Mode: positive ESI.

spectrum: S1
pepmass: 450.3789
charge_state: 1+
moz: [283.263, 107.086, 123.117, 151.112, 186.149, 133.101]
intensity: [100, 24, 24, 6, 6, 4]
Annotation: Likely formula C24H48O6 ([M+NH4]+, ion C24H52NO6+). Some main peaks are unassigned, so the spectrum may be mixed. RT = 693 s

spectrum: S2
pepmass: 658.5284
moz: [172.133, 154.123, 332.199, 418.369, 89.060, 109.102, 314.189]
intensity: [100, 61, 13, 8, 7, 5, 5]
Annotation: Low-mass fragments fit 172.133 C9H18NO2+, 154.123 C9H16NO+, 109.102 C8H13+, 89.060 C4H9O2+. Formula: undetermined. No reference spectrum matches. RT = 698 s

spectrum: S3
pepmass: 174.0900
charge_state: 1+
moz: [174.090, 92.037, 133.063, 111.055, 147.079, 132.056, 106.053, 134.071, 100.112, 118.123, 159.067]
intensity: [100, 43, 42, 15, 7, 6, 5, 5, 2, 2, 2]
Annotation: Neutral losses: HCN to 147.079. Low-mass fragments fit 134.071 C7H8N3+, 132.056 C7H6N3+, 100.112 C6H14N+. Formula: undetermined. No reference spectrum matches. RT = 696 s

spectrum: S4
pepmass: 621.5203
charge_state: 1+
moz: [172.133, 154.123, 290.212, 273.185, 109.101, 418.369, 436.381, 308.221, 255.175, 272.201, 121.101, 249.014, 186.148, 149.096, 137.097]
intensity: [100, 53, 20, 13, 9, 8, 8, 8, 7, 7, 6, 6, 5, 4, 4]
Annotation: Tentative formulas, best first: C37H69N2O5+, score 0.65. Assuming C37H69N2O5+: fragment formulas: 418.369 C27H48NO2+, 308.221 C18H30NO3+, 290.212 C18H28NO2+, 273.185 C18H25O2+, 272.201 C18H26NO+, 255.175 C18H23O+, 186.148 C10H20NO2+, 172.133 C9H18NO2+, 154.123 C9H16NO+, 149.096 C10H13O+, 137.097 C9H13O+, 121.101 C9H13+, 109.101 C8H13+. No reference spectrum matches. RT = 698 s

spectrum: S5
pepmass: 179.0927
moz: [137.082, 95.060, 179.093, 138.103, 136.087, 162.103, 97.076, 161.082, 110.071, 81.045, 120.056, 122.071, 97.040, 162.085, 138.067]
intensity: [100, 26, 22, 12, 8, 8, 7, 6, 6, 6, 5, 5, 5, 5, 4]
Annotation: Likely formula C8H10N4O ([M+H]+, ion C8H11N4O+). RT = 707 s.
Peak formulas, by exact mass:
81.045: C4H5N2+ loss of C4H6N2O
95.060: C5H7N2+ loss of C3H4N2O
97.040: C4H5N2O+ loss of C4H6N2
97.076: C5H9N2+ loss of C3H2N2O
110.071: C5H8N3+ loss of C3H3NO
120.056: C6H6N3+ loss of C2H5NO
122.071: C6H8N3+ loss of C2H3NO
136.087: C7H10N3+ loss of HNCO
137.082: C6H9N4+ loss of C2H2O
138.067: C6H8N3O+ loss of C2H3N
161.082: C8H9N4+ loss of H2O
179.093: C8H11N4O+ precursor

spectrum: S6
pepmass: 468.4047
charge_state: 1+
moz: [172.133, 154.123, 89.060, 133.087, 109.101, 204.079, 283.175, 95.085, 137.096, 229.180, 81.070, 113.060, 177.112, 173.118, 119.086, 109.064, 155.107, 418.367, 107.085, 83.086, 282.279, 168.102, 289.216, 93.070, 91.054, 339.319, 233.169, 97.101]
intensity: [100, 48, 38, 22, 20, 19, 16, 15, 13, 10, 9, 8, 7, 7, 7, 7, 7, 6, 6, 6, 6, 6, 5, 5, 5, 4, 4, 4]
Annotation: Best ion formula, uncertain: C28H54NO4+. This ion alone may not settle the call. RT = 692 s.
Peak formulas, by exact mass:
81.070: C6H9+
83.086: C6H11+
91.054: C7H7+
93.070: C7H9+
95.085: C7H11+
97.101: C7H13+
107.085: C8H11+
109.064: C7H9O+
109.101: C8H13+
113.060: C6H9O2+
119.086: C9H11+
137.096: C9H13O+
154.123: C9H16NO+
155.107: C9H15O2+
168.102: C9H14NO2+
172.133: C9H18NO2+
173.118: C9H17O3+
229.180: C13H25O3+
282.279: C18H36NO+ loss of C10H18O3

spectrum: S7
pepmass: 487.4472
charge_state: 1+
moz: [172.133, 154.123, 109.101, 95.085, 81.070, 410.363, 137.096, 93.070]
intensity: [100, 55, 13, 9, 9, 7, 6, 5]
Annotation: Tentative formulas, best first: C28H59N2O4+, score 0.90. Assuming C28H59N2O4+: peaks explained: 410.363 C25H48NO3+, 172.133 C9H18NO2+, 154.123 C9H16NO+, 137.096 C9H13O+, 109.101 C8H13+, 95.085 C7H11+, 93.070 C7H9+, 81.070 C6H9+. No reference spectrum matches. RT = 690 s

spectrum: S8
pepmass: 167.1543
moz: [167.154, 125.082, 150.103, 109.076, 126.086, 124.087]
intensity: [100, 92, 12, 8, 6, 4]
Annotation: Best ion formula, uncertain: C10H19N2+. The call may need more than this one scan. RT = 703 s

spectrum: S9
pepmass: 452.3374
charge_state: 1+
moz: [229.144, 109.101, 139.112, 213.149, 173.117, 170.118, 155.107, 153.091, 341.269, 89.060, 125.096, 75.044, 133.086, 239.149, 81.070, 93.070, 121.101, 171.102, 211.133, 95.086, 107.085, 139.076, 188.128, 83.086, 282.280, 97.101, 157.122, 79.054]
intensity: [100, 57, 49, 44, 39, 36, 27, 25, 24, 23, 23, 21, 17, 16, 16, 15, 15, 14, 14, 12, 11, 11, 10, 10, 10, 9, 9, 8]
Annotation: Best ion formula, uncertain: C26H46NO5+. The call may need more than this one scan. RT = 695 s.
Peak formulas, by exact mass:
75.044: C3H7O2+
79.054: C6H7+
81.070: C6H9+
83.086: C6H11+
93.070: C7H9+
95.086: C7H11+
97.101: C7H13+
107.085: C8H11+
109.101: C8H13+
121.101: C9H13+
125.096: C8H13O+
139.076: C8H11O2+
139.112: C9H15O+
153.091: C9H13O2+
155.107: C9H15O2+
157.122: C9H17O2+
170.118: C9H16NO2+
171.102: C9H15O3+
173.117: C9H17O3+
188.128: C9H18NO3+
211.133: C12H19O3+
213.149: C12H21O3+
229.144: C12H21O4+
282.280: C18H36NO+ loss of C8H10O4
341.269: C20H37O4+ loss of C6H9NO

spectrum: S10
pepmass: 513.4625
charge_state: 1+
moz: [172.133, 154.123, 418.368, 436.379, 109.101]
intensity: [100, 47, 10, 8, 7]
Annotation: Likely formula C30H57NO4 ([M+NH4]+, ion C30H61N2O4+). RT = 693 s.
Peak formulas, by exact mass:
109.101: C8H13+
154.123: C9H16NO+
172.133: C9H18NO2+
418.368: C27H48NO2+ loss of C3H13NO2
436.379: C27H50NO3+ loss of C3H11NO

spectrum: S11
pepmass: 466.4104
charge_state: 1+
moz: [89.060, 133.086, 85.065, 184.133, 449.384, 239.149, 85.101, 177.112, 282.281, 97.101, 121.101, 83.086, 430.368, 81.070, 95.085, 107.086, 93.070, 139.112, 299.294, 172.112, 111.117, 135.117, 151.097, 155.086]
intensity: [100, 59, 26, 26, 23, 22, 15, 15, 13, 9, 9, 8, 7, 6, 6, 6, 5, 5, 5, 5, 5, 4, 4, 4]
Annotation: Best ion formula, uncertain: C25H56NO6+. RT = 703 s.
Peak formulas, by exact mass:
81.070: C6H9+
83.086: C6H11+
85.065: C5H9O+
85.101: C6H13+
93.070: C7H9+
95.085: C7H11+
97.101: C7H13+
107.086: C8H11+
111.117: C8H15+
121.101: C9H13+
135.117: C10H15+
139.112: C9H15O+
151.097: C6H15O4+
184.133: C10H18NO2+
239.149: C10H23O6+
449.384: C25H53O6+ loss of NH3

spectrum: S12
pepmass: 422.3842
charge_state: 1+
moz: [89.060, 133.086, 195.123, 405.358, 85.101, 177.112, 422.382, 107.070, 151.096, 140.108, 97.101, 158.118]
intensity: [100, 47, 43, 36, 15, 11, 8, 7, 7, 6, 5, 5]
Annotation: [M+NH4]+ of C23H48O5; a weak lead is 2-[2-[2-(2-pentadecoxyethoxy)ethoxy]ethoxy]ethanol, CCCCCCCCCCCCCCCOCCOCCOCCOCCO or something close to it. RT = 702 s.
Possible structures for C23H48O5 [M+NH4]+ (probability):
0.56 2-[2-[2-(2-pentadecoxyethoxy)ethoxy]ethoxy]ethanol, CCCCCCCCCCCCCCCOCCOCCOCCOCCO
0.44 none of these
Peak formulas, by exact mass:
85.101: C6H13+
97.101: C7H13+
107.070: C4H11O3+
151.096: C6H15O4+
158.118: C8H16NO2+
195.123: C8H19O5+
405.358: C23H49O5+ loss of NH3
422.382: C23H52NO5+ precursor

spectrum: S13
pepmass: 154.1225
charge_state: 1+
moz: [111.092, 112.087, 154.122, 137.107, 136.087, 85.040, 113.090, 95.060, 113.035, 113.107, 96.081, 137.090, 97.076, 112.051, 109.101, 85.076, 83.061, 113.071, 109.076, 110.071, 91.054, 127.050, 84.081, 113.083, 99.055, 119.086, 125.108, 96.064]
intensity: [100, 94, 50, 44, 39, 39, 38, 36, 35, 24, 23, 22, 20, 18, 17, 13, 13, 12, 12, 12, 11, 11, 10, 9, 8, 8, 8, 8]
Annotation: Composition C9H16NO+; not identified further. RT = 692 s

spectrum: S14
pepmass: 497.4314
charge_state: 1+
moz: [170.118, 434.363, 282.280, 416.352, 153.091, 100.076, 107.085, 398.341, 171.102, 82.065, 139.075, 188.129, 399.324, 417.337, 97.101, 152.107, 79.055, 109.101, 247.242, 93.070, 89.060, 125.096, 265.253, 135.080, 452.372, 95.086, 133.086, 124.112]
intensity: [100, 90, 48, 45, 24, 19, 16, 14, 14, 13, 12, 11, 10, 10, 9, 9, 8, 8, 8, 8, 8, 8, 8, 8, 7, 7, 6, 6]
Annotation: Tentative formulas, best first: C29H57N2O4+, score 0.77. Assuming C29H57N2O4+: main product ions: 452.372 C27H50NO4+, 434.363 C27H48NO3+, 416.352 C27H46NO2+, 282.280 C18H36NO+, 265.253 C18H33O+, 247.242 C18H31+, 188.129 C9H18NO3+, 171.102 C9H15O3+, 170.118 C9H16NO2+, 153.091 C9H13O2+, 152.107 C9H14NO+, 139.075 C8H11O2+, 135.080 C9H11O+, 125.096 C8H13O+, 124.112 C8H14N+, 109.101 C8H13+, 107.085 C8H11+, 100.076 C5H10NO+, 97.101 C7H13+, 95.086 C7H11+, 93.070 C7H9+, 82.065 C5H8N+, 79.055 C6H7+. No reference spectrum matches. RT = 694 s

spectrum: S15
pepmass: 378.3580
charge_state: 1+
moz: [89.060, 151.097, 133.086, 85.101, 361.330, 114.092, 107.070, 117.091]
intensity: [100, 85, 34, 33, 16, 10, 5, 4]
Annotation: [M+NH4]+ of C21H44O4; a weak lead is 2-[2-(2-pentadecoxyethoxy)ethoxy]ethanol, CCCCCCCCCCCCCCCOCCOCCOCCO or something close to it. Likely class: Organooxygen compounds. RT = 704 s.
Possible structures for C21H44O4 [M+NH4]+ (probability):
0.66 2-[2-(2-pentadecoxyethoxy)ethoxy]ethanol, CCCCCCCCCCCCCCCOCCOCCOCCO
0.34 none of these
Peak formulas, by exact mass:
85.101: C6H13+
107.070: C4H11O3+
117.091: C6H13O2+
151.097: C6H15O4+

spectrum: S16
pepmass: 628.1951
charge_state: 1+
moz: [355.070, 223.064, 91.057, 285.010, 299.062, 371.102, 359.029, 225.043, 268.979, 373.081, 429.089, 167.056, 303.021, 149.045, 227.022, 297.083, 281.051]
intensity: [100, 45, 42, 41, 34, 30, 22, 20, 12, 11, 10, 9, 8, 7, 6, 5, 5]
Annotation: Likely siloxane background ion. RT = 699 s

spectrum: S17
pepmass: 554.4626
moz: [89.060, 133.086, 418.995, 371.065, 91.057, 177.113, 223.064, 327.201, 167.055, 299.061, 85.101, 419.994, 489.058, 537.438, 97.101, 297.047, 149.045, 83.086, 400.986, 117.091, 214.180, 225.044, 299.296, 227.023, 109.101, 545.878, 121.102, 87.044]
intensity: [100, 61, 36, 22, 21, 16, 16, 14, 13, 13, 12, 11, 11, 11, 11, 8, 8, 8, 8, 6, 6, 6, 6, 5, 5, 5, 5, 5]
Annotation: [M+NH4]+ of C29H60O8; a weak lead is CCCCCCCCCCCCCCCOCCOCCOCCOCCOCCOCCOCCO or something close to it. RT = 701 s.
Possible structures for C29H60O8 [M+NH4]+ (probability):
0.42 CCCCCCCCCCCCCCCOCCOCCOCCOCCOCCOCCOCCO
0.58 none of these
Peak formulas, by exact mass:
83.086: C6H11+
85.101: C6H13+
87.044: C4H7O2+
97.101: C7H13+
109.101: C8H13+
117.091: C6H13O2+
121.102: C9H13+
149.045: C5H9O5+
167.055: C5H11O6+
214.180: C12H24NO2+
327.201: C14H31O8+
537.438: C29H61O8+ loss of NH3

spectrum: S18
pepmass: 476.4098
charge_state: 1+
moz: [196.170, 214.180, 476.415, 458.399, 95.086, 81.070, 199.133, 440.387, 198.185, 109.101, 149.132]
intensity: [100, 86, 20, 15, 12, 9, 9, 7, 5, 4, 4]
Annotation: Probably Cer 30:4;O2, C30H53NO3, as [M+H]+. RT = 697 s.
Peak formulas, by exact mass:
81.070: C6H9+
95.086: C7H11+
109.101: C8H13+
149.132: C11H17+
196.170: C12H22NO+
198.185: C12H24NO+
199.133: C11H19O3+
214.180: C12H24NO2+
458.399: C30H52NO2+ loss of H2O
476.415: C30H54NO3+ precursor

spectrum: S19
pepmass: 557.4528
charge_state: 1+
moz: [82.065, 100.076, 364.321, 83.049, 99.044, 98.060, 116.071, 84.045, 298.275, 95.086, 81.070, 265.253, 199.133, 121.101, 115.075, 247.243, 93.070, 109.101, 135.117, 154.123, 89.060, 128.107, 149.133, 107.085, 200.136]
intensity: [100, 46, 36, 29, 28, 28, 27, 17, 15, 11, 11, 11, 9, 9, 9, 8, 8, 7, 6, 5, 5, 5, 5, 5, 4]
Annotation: Best ion formula, uncertain: C31H61N2O6+. RT = 695 s.
Peak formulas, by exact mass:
81.070: C6H9+
82.065: C5H8N+
83.049: C5H7O+
84.045: C4H6NO+
93.070: C7H9+
95.086: C7H11+
98.060: C5H8NO+
99.044: C5H7O2+
100.076: C5H10NO+
107.085: C8H11+
109.101: C8H13+
115.075: C6H11O2+
116.071: C5H10NO2+
121.101: C9H13+
128.107: C7H14NO+
135.117: C10H15+
149.133: C11H17+
154.123: C9H16NO+
199.133: C11H19O3+
247.243: C18H31+
265.253: C18H33O+
298.275: C18H36NO2+
364.321: C23H42NO2+ loss of C8H19NO4

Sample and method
Source given for the study: environmental samples
Acquired on: Q Exactive
Study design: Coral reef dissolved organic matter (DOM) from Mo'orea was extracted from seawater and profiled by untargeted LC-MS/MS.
Method: Q Exactive LC-MS/MS, PPL extract
Setting: coral reef, Mo'orea
Material: seawater DOM (PPL extract)
Project: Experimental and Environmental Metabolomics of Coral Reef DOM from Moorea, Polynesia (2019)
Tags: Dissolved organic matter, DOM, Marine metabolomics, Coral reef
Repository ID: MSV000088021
